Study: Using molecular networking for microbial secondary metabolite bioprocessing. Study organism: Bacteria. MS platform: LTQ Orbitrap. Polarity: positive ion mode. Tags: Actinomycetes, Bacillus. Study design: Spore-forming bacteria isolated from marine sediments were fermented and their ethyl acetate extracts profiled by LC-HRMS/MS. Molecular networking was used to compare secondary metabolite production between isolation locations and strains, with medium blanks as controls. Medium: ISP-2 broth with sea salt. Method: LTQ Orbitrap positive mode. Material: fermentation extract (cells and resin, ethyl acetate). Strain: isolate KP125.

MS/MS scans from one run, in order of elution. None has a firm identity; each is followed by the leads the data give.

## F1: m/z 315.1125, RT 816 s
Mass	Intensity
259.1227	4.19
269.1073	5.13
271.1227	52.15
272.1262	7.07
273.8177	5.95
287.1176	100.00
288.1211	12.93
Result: Not annotated.

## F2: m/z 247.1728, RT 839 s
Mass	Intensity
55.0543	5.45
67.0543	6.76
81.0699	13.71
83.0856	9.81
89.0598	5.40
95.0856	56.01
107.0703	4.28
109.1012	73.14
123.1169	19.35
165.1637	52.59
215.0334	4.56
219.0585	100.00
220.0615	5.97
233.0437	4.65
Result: Fragments with one fitting formula: 89.0598 C4H9O2+, 83.0856 C6H11+, 55.0543 C4H7+.

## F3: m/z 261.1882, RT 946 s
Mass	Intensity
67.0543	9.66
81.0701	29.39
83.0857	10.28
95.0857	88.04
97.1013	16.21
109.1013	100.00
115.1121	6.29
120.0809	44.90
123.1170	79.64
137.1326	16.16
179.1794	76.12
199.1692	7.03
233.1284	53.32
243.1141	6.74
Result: Fragments with one fitting formula: 115.1121 C7H15O+, 97.1013 C7H13+, 83.0857 C6H11+.

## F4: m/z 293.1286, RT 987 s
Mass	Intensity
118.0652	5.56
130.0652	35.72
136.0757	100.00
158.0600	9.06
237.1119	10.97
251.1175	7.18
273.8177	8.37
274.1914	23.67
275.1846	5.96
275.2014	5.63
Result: Fragments with one fitting formula: 130.0652 C9H8N+, 118.0652 C8H8N+. Often a marker: 130.0652 (indole methylene); isomers are possible.

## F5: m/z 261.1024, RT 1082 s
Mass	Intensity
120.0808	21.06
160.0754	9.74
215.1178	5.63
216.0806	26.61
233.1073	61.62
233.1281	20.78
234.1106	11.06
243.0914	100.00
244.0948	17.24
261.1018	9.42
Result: Fragments with one fitting formula: 120.0808 C8H10N+. Often a marker: 120.0808 (phenylalanine immonium); isomers are possible.

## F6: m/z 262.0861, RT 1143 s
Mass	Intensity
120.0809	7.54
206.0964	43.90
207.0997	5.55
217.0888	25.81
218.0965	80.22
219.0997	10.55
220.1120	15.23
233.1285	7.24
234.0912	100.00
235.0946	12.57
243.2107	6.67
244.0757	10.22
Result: Fragments with one fitting formula: 120.0809 C8H10N+.

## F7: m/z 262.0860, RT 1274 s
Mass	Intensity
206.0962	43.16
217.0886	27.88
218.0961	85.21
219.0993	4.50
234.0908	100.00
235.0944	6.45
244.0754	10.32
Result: Not annotated.

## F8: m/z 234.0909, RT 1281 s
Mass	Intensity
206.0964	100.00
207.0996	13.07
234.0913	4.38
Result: Unknown.
